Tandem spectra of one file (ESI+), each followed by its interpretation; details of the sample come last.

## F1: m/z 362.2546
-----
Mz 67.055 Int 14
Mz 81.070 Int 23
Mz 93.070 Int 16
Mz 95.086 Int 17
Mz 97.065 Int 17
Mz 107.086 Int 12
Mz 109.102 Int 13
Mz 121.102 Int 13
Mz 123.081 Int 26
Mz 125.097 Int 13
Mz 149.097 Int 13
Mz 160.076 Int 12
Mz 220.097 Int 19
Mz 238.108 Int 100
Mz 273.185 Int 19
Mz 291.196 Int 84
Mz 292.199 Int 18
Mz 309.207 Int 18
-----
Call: Ion formula C18H36NO6+; adduct and structure open. Confidence 1.00. Retention 3.4 min.

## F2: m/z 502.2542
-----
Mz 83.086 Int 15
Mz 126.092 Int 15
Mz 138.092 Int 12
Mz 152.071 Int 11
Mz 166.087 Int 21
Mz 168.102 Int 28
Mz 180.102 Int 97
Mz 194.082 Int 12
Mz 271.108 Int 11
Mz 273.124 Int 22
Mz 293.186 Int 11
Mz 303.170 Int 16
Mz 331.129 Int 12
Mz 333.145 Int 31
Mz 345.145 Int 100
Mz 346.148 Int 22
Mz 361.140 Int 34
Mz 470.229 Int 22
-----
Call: Mass differences fit CH4O to 470.229. Low-mass fragments fit 152.071 C8H10NO2+, 138.092 C8H12NO+, 126.092 C7H12NO+, 83.086 C6H11+. Retention 3.5 min.

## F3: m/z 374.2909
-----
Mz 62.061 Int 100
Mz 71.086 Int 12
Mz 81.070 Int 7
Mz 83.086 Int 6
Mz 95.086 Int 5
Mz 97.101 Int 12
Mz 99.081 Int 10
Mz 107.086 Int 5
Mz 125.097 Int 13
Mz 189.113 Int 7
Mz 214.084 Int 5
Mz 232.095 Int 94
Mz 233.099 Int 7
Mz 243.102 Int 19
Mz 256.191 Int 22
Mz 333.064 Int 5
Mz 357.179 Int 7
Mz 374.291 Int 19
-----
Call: Best ion formula, uncertain: C20H40NO5+. Confidence 0.65. Retention 3.4 min.

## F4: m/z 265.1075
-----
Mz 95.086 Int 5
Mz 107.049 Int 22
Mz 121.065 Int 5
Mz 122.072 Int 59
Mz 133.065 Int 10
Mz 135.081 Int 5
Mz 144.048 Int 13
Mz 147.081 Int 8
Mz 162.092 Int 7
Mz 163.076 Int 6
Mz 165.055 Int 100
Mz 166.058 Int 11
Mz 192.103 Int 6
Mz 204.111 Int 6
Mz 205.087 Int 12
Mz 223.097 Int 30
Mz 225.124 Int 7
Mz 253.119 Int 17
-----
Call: Best ion formula, uncertain: C14H17O5+. Confidence 0.56. Retention 3.3 min.

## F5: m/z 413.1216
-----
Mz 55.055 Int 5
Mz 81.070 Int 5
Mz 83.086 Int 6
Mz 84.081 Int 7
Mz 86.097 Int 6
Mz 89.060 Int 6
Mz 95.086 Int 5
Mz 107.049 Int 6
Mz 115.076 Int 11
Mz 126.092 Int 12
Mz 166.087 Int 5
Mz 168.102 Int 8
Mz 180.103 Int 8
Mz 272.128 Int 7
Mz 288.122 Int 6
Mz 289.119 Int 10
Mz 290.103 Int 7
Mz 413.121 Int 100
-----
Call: Low-mass fragments fit 126.092 C7H12NO+, 115.076 C6H11O2+, 107.049 C7H7O+, 95.086 C7H11+, 89.060 C4H9O2+, 86.097 C5H12N+, 84.081 C5H10N+, 83.086 C6H11+. Possible markers: 89.060 (polyethylene glycol unit), 86.097 (leucine or isoleucine immonium), 84.081 (lysine or pipecolate immonium). Retention 3.3 min.

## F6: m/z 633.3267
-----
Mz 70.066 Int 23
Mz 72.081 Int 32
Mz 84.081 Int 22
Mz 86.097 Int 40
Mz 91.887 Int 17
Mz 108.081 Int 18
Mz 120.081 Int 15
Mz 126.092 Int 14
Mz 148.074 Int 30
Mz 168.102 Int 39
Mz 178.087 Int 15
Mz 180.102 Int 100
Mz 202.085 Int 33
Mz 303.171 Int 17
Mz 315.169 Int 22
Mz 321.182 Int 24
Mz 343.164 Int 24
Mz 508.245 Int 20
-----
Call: C33H46N4NaO7+; most likely C33H46N4O7 as [M+Na]+. No structure assigned. Class: Tetrapyrroles and derivatives. This ion alone may not settle the call. Confidence 0.90. Retention 3.3 min.

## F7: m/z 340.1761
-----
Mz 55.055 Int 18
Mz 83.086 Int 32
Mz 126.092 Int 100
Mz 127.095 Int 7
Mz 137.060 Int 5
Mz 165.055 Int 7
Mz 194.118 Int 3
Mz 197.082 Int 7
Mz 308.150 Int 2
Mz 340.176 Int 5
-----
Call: Best ion formula, uncertain: C17H26NO6+. Confidence 0.86. Retention 3.4 min.

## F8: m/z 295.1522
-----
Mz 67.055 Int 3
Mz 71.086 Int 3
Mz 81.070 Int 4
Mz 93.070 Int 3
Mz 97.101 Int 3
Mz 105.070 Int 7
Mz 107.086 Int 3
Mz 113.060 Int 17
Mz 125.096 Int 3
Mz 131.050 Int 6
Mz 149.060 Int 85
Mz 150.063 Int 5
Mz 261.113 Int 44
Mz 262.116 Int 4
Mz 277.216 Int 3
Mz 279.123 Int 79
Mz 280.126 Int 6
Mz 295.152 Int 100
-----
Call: Ion formula C14H24NaO5+; adduct and structure open. This ion alone may not settle the call. Retention 3.5 min.

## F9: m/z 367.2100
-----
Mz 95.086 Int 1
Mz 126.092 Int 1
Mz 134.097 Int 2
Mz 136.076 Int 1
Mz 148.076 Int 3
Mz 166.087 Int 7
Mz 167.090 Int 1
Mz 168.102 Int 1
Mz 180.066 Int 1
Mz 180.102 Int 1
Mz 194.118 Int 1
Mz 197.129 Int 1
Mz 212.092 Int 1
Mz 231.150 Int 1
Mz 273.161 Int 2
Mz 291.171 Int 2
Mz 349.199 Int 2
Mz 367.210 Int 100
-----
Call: Best ion formula, uncertain: C18H32NaO6+. This scan alone may not settle the call. Retention 3.3 min.

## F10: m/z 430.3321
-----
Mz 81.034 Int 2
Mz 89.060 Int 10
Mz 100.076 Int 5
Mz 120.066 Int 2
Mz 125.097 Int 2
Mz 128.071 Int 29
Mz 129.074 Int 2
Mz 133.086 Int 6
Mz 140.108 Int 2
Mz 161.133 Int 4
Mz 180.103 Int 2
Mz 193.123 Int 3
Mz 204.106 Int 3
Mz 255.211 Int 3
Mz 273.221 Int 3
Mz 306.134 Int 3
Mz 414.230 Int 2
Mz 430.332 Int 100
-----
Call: C27H44NO3+; most likely C27H43NO3 as [M+H]+. No structure assigned. Confidence 0.79. Retention 3.4 min.

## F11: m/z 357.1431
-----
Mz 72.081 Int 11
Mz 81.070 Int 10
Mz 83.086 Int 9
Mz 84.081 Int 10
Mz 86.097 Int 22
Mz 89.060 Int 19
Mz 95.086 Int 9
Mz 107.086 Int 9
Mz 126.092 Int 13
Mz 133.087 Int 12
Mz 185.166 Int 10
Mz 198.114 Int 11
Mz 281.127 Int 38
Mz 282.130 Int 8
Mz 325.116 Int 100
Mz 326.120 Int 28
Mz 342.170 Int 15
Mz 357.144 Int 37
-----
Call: C17H22N2NaO5+; most likely C17H22N2O5 as [M+Na]+. No structure assigned. This scan alone may not settle the call. Confidence 0.72. Retention 3.3 min.

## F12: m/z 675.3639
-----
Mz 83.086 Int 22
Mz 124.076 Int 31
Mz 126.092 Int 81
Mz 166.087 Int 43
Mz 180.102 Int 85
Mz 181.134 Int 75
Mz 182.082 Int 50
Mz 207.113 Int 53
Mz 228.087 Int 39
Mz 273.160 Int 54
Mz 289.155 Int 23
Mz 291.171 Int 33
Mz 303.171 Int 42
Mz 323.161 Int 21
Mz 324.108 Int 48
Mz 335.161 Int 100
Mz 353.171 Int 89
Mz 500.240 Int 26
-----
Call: Low-mass fragments fit 126.092 C7H12NO+, 124.076 C7H10NO+, 83.086 C6H11+. Retention 3.5 min.

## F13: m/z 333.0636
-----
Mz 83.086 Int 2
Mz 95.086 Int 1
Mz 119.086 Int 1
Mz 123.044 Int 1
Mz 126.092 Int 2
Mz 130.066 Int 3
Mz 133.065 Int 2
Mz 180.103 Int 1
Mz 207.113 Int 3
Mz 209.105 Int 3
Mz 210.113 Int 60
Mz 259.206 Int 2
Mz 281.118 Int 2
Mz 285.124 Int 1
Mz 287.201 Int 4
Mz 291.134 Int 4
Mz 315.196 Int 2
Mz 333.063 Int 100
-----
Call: Best ion formula, uncertain: C12H14N4NaO4S+. This scan alone may not settle the call. Retention 3.4 min.

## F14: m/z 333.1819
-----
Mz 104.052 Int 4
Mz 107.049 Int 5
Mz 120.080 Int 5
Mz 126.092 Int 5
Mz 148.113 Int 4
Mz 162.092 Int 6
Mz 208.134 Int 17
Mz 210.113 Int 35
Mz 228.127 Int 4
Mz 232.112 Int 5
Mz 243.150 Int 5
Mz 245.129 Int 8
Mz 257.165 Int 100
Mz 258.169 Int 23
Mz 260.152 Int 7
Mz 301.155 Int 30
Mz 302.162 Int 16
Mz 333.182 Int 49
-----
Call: C18H25N2O4+; most likely C18H24N2O4 as [M+H]+. No structure assigned. This scan alone may not settle the call. Confidence 0.90. Retention 3.5 min.

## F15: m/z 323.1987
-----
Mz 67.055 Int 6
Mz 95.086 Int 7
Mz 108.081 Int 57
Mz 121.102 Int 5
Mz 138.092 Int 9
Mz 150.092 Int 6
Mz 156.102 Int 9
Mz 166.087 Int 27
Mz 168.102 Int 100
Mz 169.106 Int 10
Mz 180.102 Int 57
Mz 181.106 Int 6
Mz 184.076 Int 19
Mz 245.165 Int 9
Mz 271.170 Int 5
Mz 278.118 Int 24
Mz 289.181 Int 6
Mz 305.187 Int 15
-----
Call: Best ion formula, uncertain: C17H27N2O4+. Confidence 0.64. Retention 3.5 min.

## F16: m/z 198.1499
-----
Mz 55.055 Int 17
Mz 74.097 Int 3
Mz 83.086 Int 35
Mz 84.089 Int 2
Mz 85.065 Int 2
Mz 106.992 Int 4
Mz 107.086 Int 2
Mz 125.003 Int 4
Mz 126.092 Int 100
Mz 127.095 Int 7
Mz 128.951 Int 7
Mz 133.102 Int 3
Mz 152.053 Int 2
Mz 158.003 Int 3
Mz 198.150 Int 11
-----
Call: Best ion formula, uncertain: C11H20NO2+. Confidence 0.66. Retention 3.3 min.

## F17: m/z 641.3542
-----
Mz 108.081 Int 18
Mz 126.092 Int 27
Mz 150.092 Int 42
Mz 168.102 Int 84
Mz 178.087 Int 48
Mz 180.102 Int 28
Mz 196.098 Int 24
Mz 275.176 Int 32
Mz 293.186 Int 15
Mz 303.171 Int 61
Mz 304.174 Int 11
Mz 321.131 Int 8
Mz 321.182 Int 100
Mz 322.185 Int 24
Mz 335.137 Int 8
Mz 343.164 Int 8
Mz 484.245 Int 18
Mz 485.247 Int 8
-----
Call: Possibly a dimer of the ion at 321.182. Low-mass fragments fit 150.092 C9H12NO+, 126.092 C7H12NO+, 108.081 C7H10N+. Retention 3.3 min.

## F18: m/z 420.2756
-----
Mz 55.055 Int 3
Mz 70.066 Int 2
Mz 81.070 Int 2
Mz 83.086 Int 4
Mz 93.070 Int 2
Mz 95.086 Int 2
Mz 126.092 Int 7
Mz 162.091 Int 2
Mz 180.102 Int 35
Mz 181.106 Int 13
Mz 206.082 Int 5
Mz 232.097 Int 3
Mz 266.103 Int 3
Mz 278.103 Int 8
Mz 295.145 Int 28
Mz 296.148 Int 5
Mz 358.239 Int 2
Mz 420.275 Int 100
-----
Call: Best ion formula, uncertain: C24H38NO5+. The call may need more than this one scan. Confidence 0.61. Retention 3.5 min.

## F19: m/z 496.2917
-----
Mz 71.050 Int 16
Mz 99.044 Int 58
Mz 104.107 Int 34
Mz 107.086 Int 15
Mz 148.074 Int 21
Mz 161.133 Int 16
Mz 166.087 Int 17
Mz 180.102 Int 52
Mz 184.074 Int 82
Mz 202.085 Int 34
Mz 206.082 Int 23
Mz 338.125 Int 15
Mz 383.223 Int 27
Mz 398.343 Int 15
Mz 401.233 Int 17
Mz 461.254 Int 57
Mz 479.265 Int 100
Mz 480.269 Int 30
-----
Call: Formula candidates: C26H42NO8+ 0.88. Mass differences fit NH3 to 479.265, H2O + NH3 to 461.254. Low-mass fragments fit 161.133 C12H17+, 107.086 C8H11+, 104.107 C5H14NO+, 99.044 C5H7O2+, 71.050 C4H7O+. Possible markers: 104.107 (choline). Retention 3.5 min.

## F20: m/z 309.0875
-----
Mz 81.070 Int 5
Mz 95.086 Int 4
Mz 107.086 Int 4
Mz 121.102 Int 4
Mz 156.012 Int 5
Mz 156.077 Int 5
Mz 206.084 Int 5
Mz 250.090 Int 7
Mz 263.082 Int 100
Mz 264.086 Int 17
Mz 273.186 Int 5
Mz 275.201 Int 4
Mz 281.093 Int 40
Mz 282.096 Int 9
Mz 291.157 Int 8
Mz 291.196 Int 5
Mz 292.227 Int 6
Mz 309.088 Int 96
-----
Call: [M+H]+ of C17H12N2O4, probably Flazin, O=C(O)c1cc2c([nH]c3ccccc32)c(-c2ccc(CO)o2)n1. Class: Harmala alkaloids. Confidence 0.77. Retention 3.5 min.
Structure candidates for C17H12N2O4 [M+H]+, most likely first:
Flazin, O=C(O)c1cc2c([nH]c3ccccc32)c(-c2ccc(CO)o2)n1, p=77%
not listed, p=23%

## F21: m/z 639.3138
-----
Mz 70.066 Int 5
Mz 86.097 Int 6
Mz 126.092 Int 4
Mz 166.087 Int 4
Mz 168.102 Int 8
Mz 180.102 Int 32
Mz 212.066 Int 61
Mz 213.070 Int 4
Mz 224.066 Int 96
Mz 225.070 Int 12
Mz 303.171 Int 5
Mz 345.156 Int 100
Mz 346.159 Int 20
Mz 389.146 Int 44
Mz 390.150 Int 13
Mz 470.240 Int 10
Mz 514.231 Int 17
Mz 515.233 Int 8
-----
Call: Low-mass fragments fit 86.097 C5H12N+, 70.066 C4H8N+. Retention 3.4 min.

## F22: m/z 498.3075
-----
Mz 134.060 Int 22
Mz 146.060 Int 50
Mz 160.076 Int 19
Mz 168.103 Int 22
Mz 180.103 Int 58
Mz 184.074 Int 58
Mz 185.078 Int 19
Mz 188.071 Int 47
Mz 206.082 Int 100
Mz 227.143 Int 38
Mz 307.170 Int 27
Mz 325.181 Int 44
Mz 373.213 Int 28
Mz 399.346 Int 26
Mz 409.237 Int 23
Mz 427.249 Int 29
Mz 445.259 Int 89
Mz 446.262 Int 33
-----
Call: Low-mass fragments fit 168.103 C9H14NO2+. Retention 3.4 min.

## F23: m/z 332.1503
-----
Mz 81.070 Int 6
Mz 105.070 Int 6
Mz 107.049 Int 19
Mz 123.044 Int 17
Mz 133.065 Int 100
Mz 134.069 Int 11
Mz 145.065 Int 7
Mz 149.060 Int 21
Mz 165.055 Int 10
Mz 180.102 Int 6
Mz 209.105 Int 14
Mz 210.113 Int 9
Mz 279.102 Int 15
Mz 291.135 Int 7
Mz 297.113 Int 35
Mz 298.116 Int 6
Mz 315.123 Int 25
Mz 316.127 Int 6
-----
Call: C18H22NO5+; most likely C18H18O5 as [M+NH4]+. No structure assigned. Class: Furanoid lignans. Confidence 0.99. Retention 3.3 min.
Structure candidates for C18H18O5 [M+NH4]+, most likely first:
5-Hydroxyenterolactone, O=C1OCC(Cc2cccc(O)c2)C1Cc1cc(O)cc(O)c1, p=16%
4-Hydroxyenterolactone, O=C1OCC(Cc2cccc(O)c2)C1Cc1ccc(O)c(O)c1, p=9%
2-Hydroxyenterolactone, O=C1OCC(Cc2cccc(O)c2)C1Cc1cccc(O)c1O, p=4%
not listed, p=71%

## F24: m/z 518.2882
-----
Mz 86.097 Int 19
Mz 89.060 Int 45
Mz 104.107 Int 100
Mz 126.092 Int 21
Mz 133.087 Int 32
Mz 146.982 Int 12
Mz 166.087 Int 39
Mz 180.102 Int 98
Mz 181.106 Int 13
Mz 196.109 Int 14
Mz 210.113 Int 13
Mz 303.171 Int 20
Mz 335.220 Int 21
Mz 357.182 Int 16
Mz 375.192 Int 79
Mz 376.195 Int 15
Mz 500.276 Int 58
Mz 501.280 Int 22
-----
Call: Formula candidates: C27H40N3O7+ 0.17. Low-mass fragments fit 133.087 C6H13O3+, 126.092 C7H12NO+, 104.107 C5H14NO+, 89.060 C4H9O2+, 86.097 C5H12N+. Possible markers: 133.087 (polyethylene glycol unit), 104.107 (choline), 89.060 (polyethylene glycol unit). Retention 3.4 min.

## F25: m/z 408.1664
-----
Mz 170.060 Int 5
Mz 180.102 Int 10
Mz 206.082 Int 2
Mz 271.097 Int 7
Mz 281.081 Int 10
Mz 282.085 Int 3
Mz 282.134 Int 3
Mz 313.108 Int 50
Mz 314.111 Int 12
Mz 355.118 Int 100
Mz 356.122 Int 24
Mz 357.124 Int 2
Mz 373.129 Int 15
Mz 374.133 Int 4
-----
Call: Tentatively COc1cc(CCC(=O)O)cc(-c2cc(CCC(=O)O)cc(OC)c2O)c1O (C20H22O8, [M+NH4]+). Class: Phenylpropanoic acids. Confidence 0.64. Retention 3.3 min.
Structure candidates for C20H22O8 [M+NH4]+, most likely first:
COc1cc(CCC(=O)O)cc(-c2cc(CCC(=O)O)cc(OC)c2O)c1O, p=64%
not listed, p=36%

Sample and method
Organism or sample type: Homo sapiens
MS platform: Q Exactive
Preparation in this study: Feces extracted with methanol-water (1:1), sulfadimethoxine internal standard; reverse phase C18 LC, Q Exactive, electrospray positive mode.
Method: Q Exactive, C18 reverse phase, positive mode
Material: feces
Extract: methanol-water (1:1)
Treatment: vegan diet
Material form: lyophilized
Data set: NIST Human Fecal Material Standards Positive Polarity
